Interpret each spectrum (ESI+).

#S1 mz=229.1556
strong (>30%): 142.087 [C7H12NO2+ (loss of C4H9NO)] 229.155 [precursor]
medium (5-30%): 70.066 [C4H8N+ (loss of C7H13NO3)] 114.056 [C5H8NO2+ (loss of C6H13NO)] 116.072 [C5H10NO2+ (loss of C6H11NO)] 143.090
weak (<5%): 96.082 [C6H10N+ (loss of C5H11NO3)] 114.092 124.075 170.081
Identity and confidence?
[M]+ of C11H21N2O3; best candidate, uncertain: Tmap, CC(C(=O)N1CCCC1C(=O)[O-])[N+](C)(C)C. RT = 0.4 min.
Ranked candidates: Tmap, CC(C(=O)N1CCCC1C(=O)[O-])[N+](C)(C)C as [M]+ (69%); C[N+](C)(C)CCC(=O)N1CCCC1C(=O)O as [M]+ (in silico) (3%); not listed (28%)

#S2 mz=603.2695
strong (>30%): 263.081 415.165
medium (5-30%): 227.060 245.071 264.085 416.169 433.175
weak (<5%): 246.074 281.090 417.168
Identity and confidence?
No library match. Tentative formulas, best first: C32H40N2NaO8+ 0.10. RT = 4.0 min

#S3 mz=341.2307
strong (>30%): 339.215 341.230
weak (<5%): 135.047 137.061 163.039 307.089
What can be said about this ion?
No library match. Tentative formulas, best first: C23H33S+ 0.10. RT = 4.0 min

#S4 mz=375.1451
strong (>30%): 147.044 [C9H7O2+] 163.040 [C9H7O3+] 179.072 [C10H11O3+ (loss of C10H12O4)]
medium (5-30%): 119.051 133.070 135.045 [C8H7O2+] 137.060 [C8H9O2+] 139.041 [C7H7O3+] 148.053 161.061 [C10H9O2+] 164.044 180.072
weak (<5%): 123.042 145.028
Annotation?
Best ion formula, uncertain: C20H23O7+. This ion alone may not settle the call. RT = 4.1 min

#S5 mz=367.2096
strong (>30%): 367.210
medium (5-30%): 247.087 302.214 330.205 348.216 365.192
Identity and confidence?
Best ion formula, uncertain: C18H32NaO6+. This scan alone may not settle the call. RT = 4.2 min

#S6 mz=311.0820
strong (>30%): 108.045 [C6H6NO+] 156.012 [C6H6NO2S+ (loss of C6H9N3O2)] 156.078 [C6H10N3O2+ (loss of C6H5NO2S)]
medium (5-30%): 92.051 [C6H6N+] 154.062 [C6H8N3O2+ (loss of C6H7NO2S)] 155.069 157.080 173.060 218.024 [C6H8N3O4S+ (loss of C6H7N)] 245.104 [C12H13N4O2+ (loss of H2O2S)] 311.082 [precursor]
weak (<5%): 125.059 141.053 230.081
What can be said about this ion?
[M+H]+ of C12H14N4O4S, probably Sulfadimethoxine, COc1cc(NS(=O)(=O)c2ccc(N)cc2)nc(OC)n1. Likely class: Benzene and substituted derivatives. RT = 4.3 min.
Ranked candidates for C12H14N4O4S [M+H]+: Sulfadimethoxine, COc1cc(NS(=O)(=O)c2ccc(N)cc2)nc(OC)n1 (79%); sulphamoprine, COc1cc(OC)nc(NS(=O)(=O)c2ccc(N)cc2)n1 (9%); Sulfadoxine, COc1ncnc(NS(=O)(=O)c2ccc(N)cc2)c1OC (5%); not listed (7%)

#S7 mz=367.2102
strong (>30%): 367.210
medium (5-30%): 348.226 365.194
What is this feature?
Best ion formula, uncertain: C18H32NaO6+. This scan alone may not settle the call. RT = 4.4 min

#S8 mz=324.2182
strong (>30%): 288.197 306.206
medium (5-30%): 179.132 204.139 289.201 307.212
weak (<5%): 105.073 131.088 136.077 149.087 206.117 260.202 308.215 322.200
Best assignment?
Best ion formula, uncertain: C18H30NO4+. This ion alone may not settle the call. RT = 4.4 min

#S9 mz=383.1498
strong (>30%): 231.084 263.108 [C18H15O2+ (loss of C4H8O4)] 290.213 291.103 [C19H15O3+ (loss of C3H8O3)] 293.082 [C18H13O4+ (loss of C4H10O2)] 308.224 323.130 [C20H19O4+ (loss of C2H4O2)]
medium (5-30%): 137.061 [C8H9O2+] 199.077 [C13H11O2+ (loss of C9H12O4)] 248.081 276.079 [C18H12O3+•] 277.089 [C18H13O3+ (loss of C4H10O3)] 292.113 [C19H16O3+•] 308.108 [C19H16O4+•]
Which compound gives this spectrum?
Likely formula C22H22O6 ([M+H]+, ion C22H23O6+). RT = 4.5 min.
Ranked candidates: COc1cc(-c2c(C)c(COC(C)=O)cc3cc(OC)c(O)cc23)ccc1O as [M+H]+ (in silico) (7%); COc1cc(C2Oc3c(OC)cc(C=CCO)cc3C2COC(C)=O)ccc1O as [M+H-H2O]+ (in silico) (3%); not listed (90%)

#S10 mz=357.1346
strong (>30%): 137.060 [C8H9O2+] 165.056 [C9H9O3+ (loss of C11H12O3)] 219.081 [C16H11O+ (loss of C4H10O5)] 247.076 [C17H11O2+ (loss of C3H10O4)] 261.091 [C18H13O2+ (loss of C2H8O4)] 263.072 [C17H11O3+ (loss of C3H10O3)] 264.078 [C17H12O3+•] 275.071 [C18H11O3+ (loss of C2H10O3)] 277.088 [C18H13O3+ (loss of C2H8O3)] 279.103 [C18H15O3+ (loss of C2H6O3)] 289.087 [C19H13O3+ (loss of CH8O3)] 307.097 [C19H15O4+ (loss of CH6O2)]
medium (5-30%): 161.061 [C10H9O2+ (loss of C10H12O4)] 274.064 [C18H10O3+•]
Annotation?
Tentatively Balanophonin, COc1cc(C2Oc3c(OC)cc(C=CC=O)cc3C2CO)ccc1O or a related isomer (C20H20O6, [M+H]+). RT = 4.7 min.
Ranked candidates for C20H20O6 [M+H]+: Balanophonin, COc1cc(C2Oc3c(OC)cc(C=CC=O)cc3C2CO)ccc1O (43%); COc1cc2c(cc1O)-c1c(OC)cc(C=CC=O)cc1C(CO)C2O (4%); not listed (53%)

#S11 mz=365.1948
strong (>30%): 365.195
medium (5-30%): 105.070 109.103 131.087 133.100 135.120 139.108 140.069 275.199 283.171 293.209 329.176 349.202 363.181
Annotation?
Best ion formula, uncertain: C18H30NaO6+. This scan alone may not settle the call. RT = 4.8 min

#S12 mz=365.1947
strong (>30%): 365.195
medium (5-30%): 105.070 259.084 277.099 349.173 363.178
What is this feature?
Best ion formula, uncertain: C18H30NaO6+. This scan alone may not settle the call. RT = 4.8 min

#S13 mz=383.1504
strong (>30%): 248.084 [C17H12O2+•] 263.109 [C18H15O2+ (loss of C4H8O4)] 276.079 [C18H12O3+•] 291.102 [C19H15O3+ (loss of C3H8O3)] 292.109 293.083 [C18H13O4+ (loss of C4H10O2)] 323.129 [C20H19O4+ (loss of C2H4O2)]
medium (5-30%): 137.061 [C8H9O2+] 203.086 [C16H11+ (loss of C6H12O6)] 231.082 [C17H11O+ (loss of C5H12O5)] 259.075 277.086 [C18H13O3+ (loss of C4H10O3)] 308.104 324.131
What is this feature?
Likely formula C22H22O6 ([M+H]+, ion C22H23O6+). RT = 5.0 min.
Ranked candidates: COc1cc(-c2c(C)c(COC(C)=O)cc3cc(OC)c(O)cc23)ccc1O as [M+H]+ (in silico) (7%); COc1cc(C2Oc3c(OC)cc(C=CCO)cc3C2COC(C)=O)ccc1O as [M+H-H2O]+ (in silico) (3%); not listed (90%)

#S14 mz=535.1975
strong (>30%): 137.061 [C8H9O2+] 337.107
medium (5-30%): 138.065 277.085 285.113 [C17H17O4+] 305.080 309.114 [C19H17O4+] 351.125 [C21H19O5+ (loss of C9H12O4)] 427.154 [C27H23O5+ (loss of C3H8O4)] 437.134 455.152 [C28H23O6+ (loss of C2H8O3)] 456.153 469.165 [C29H25O6+ (loss of CH6O3)] 487.176 [C29H27O7+ (loss of CH4O2)]
Annotation?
Tentatively COc1cc(C2Oc3c(OC)cc(C4Oc5c(OC)cc(C=CC=O)cc5C4CO)cc3C2CO)ccc1O or a related isomer (C30H30O9, [M+H]+). RT = 5.1 min.
Ranked candidates for C30H30O9 [M+H]+: COc1cc(C2Oc3c(OC)cc(C4Oc5c(OC)cc(C=CC=O)cc5C4CO)cc3C2CO)ccc1O (43%); not listed (57%)

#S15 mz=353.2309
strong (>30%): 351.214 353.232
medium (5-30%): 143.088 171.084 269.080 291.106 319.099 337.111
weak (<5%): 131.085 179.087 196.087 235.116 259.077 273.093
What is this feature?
Best ion formula, uncertain: C18H34NaO5+. This scan alone may not settle the call. RT = 5.4 min

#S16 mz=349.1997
strong (>30%): 195.140 [C12H19O2+ (loss of C6H11NaO3)] 349.199 [precursor]
medium (5-30%): 107.087 [C8H11+] 121.101 [C9H13+] 131.086 [C10H11+] 135.118 [C10H15+] 149.132 155.110 261.144 269.110 273.104 287.117 295.231 347.182
What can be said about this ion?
Best ion formula, uncertain: C18H30NaO5+. This scan alone may not settle the call. RT = 5.4 min.
Ranked candidates for C18H30O5 [M+Na]+: Antibiotic A 121, C=CC(C)(C)C1(C)OC=CC1(C)CC(=O)C(O)C(OC)C(C)O (12%); not listed (88%)

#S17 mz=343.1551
strong (>30%): 143.086 [C11H11+] 157.102 [C12H13+ (loss of C8H10O5)] 159.118 [C12H15+ (loss of C8H8O5)] 169.102 [C13H13+ (loss of C7H10O5)] 183.118 [C14H15+ (loss of C6H8O5)] 201.127 251.143 [C18H19O+ (loss of C2H4O4)]
medium (5-30%): 105.071 [C8H9+] 129.071 [C10H9+] 131.086 [C10H11+] 133.066 [C9H9O+] 155.087 [C12H11+ (loss of C8H12O5)] 185.098 [C13H13O+ (loss of C7H10O4)] 197.097 [C14H13O+ (loss of C6H10O4)]
Best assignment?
Likely formula C20H22O5 ([M+H]+, ion C20H23O5+). RT = 5.5 min

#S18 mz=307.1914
strong (>30%): 105.071 [C8H9+] 107.050 [C7H7O+] 107.086 [C8H11+] 109.066 [C7H9O+ (loss of C11H18O3)] 117.072 119.086 [C9H11+ (loss of C9H16O4)] 121.065 123.082 [C8H11O+ (loss of C10H16O3)] 131.087 [C10H11+ (loss of C8H16O4)] 135.082 [C9H11O+ (loss of C9H16O3)] 145.102 [C11H13+ (loss of C7H14O4)] 147.081 [C10H11O+ (loss of C8H16O3)] 262.217 290.213
Which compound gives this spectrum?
Composition C18H27O4+; not identified further. RT = 5.6 min

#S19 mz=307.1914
strong (>30%): 107.050 [C7H7O+] 107.086 [C8H11+] 131.085 135.081 [C9H11O+ (loss of C9H16O3)] 153.093 [C9H13O2+ (loss of C9H14O2)] 159.082 [C11H11O+ (loss of C7H16O3)] 163.077 [C10H11O2+ (loss of C8H16O2)] 177.091 [C11H13O2+ (loss of C7H14O2)] 289.182 [C18H25O3+ (loss of H2O)]
medium (5-30%): 79.055 [C6H7+] 119.086 [C9H11+ (loss of C9H16O4)] 121.065 [C8H9O+ (loss of C10H18O3)] 145.101 [C11H13+ (loss of C7H14O4)] 151.113 [C10H15O+ (loss of C8H12O3)]
Best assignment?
Tentatively the lipid FA 18:5;O2 (C18H26O4, [M+H]+). RT = 5.9 min

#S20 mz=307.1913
strong (>30%): 107.050 [C7H7O+] 107.087 [C8H11+] 131.086 [C10H11+ (loss of C8H16O4)] 135.082 [C9H11O+ (loss of C9H16O3)] 153.091 [C9H13O2+ (loss of C9H14O2)] 159.081 [C11H11O+ (loss of C7H16O3)] 163.075 177.093 [C11H13O2+ (loss of C7H14O2)] 271.170 [C18H23O2+ (loss of 2 H2O)] 289.180 [C18H25O3+ (loss of H2O)]
medium (5-30%): 105.070 [C8H9+] 125.097 [C8H13O+ (loss of C10H14O3)] 145.065 233.155 [C15H21O2+ (loss of C3H6O2)]
What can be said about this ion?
Tentatively the lipid FA 18:5;O2 (C18H26O4, [M+H]+). RT = 5.9 min

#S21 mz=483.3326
strong (>30%): 97.103 [C7H13+] 125.097 [C8H13O+] 189.114 [C9H17O4+] 277.218 [C18H29O2+] 295.228 [C18H31O3+ (loss of C9H16O4)]
medium (5-30%): 83.087 [C6H11+] 95.086 [C7H11+] 107.087 [C8H11+] 147.118 [C11H15+] 149.133 [C11H17+] 151.113 [C10H15O+] 161.132 171.103 [C9H15O3+] 278.221
What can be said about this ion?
Best ion formula, uncertain: C27H47O7+. This spectrum alone may not be enough to confirm it. RT = 6.2 min

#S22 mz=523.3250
strong (>30%): 211.095 [C9H16NaO4+] 335.220 [C18H32NaO4+ (loss of C9H16O4)] 335.257 [C19H36NaO3+ (loss of C8H12O5)] 336.264 523.325 [precursor]
medium (5-30%): 109.102 [C8H13+] 121.104 212.099 336.226 337.264 521.306
weak (<5%): 123.117 151.111 [C8H16NaO+] 333.205 [C18H30NaO4+ (loss of C9H18O4)]
Best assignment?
Likely formula C27H48O8 ([M+Na]+, ion C27H48NaO8+). This scan alone may not settle the call. RT = 6.2 min

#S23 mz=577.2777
strong (>30%): 155.012 [C3H8O5P+] 261.222 [C18H29O+] 335.259 [C21H35O3+]
medium (5-30%): 95.087 [C7H11+] 98.985 [H4O4P+] 107.087 [C8H11+] 109.103 [C8H13+] 121.102 [C9H13+] 135.118 [C10H15+] 149.133 [C11H17+] 243.212 [C18H27+] 262.226 317.063 336.262
Annotation?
Best ion formula, uncertain: C27H46O11P+. RT = 6.2 min

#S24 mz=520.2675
strong (>30%): 335.260 [C21H35O3+ (loss of C3H8NO6P)]
medium (5-30%): 95.086 [C7H11+] 107.087 [C8H11+] 109.102 [C8H13+] 121.101 125.095 151.113 [C10H15O+] 171.102 [C9H15O3+] 189.112 [C9H17O4+] 209.079 211.094 277.217 [C18H29O2+] 335.227 [C23H29NO+•] 336.260
What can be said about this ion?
Tentatively the lipid LPS 18:3 (C24H42NO9P, [M+H]+). RT = 6.3 min

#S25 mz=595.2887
strong (>30%): 335.259 [C21H35O3+]
medium (5-30%): 98.985 [H4O4P+] 121.102 [C9H13+] 155.011 [C3H8O5P+] 173.022 [C3H10O6P+] 261.038 [C6H14O9P+] 261.222 [C18H29O+] 336.263
weak (<5%): 93.071 95.087 [C7H11+] 107.086 135.118 [C10H15+] 149.134 335.075 [C9H20O11P+]
Annotation?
Probably LPI 18:3, C27H47O12P, as [M+H]+. RT = 6.3 min

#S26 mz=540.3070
strong (>30%): 146.983 [C2H5NaO4P+] 335.259 481.233 [C23H39NaO7P+ (loss of C3H9N)]
medium (5-30%): 86.097 [C5H12N+] 95.086 [C7H11+] 111.046 [C6H7O2+] 181.121 [C9H18NaO2+] 227.130 [C12H19O4+] 335.215 336.262 482.241 [C23H40NaO7P+•] 537.340 538.340 540.307 [precursor]
Identity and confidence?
Likely formula C26H48NO7P ([M+Na]+, ion C26H48NNaO7P+). Likely class: Glycerophospholipids. RT = 6.4 min

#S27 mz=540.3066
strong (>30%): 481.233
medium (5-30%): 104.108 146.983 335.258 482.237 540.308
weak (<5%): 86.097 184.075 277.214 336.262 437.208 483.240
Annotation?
Composition C26H48NNaO7P+; not identified further. RT = 6.5 min

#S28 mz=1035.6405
strong (>30%): 518.324 519.328 540.306
medium (5-30%): 104.108 [C5H14NO+] 184.074 [C5H15NO4P+] 481.233 500.314 520.331 541.311 1035.639 [precursor]
Which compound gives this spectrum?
Best ion formula, uncertain: C52H97N2O14P2+. Likely class: Glycerophospholipids. RT = 6.5 min

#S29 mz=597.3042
strong (>30%): 337.275 [C21H37O3+]
medium (5-30%): 155.011 [C3H8O5P+] 263.238 [C18H31O+] 338.278
weak (<5%): 95.087 98.985 [H4O4P+] 109.102 173.022 [C3H10O6P+] 245.227 261.038 [C6H14O9P+] 335.074 [C9H20O11P+] 339.281
What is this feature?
Tentatively the lipid LPI 18:2 (C27H49O12P, [M+H]+). RT = 6.5 min

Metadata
Source given for the study: food metagenome
Mass spectrometer: maXis
This injection: material: Chia_seeds; setting: solid material, frozen; method: C18 reverse phase UHPLC, ESI positive, Bruker maXis impact HD; food category: food_source_plant; extract: ethanol-water (19:1)
Dataset: GFOP - Food - Beverage - Data set 1
